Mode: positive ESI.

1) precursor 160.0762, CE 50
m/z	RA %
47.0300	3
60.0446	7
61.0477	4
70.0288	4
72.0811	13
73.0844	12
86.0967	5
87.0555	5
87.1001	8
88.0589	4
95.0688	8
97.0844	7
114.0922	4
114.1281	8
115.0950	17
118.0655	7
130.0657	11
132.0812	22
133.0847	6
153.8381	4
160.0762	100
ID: Ion formula C10H10NO+; adduct and structure open. A better scan would help confirm this.

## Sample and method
Sample origin: Bacteroides uniformis
Mass spectrometer: Thermo Orbitrap Exploris 480
Sample: material: culture supernatant; strain: strain G3; medium: tryptic soy broth; sample source: Human gut bacteria; chromatography: Reversed phase; CORTECS UPLC T3 (50 x 2.1mm, 1.6um); condition: Control
Study: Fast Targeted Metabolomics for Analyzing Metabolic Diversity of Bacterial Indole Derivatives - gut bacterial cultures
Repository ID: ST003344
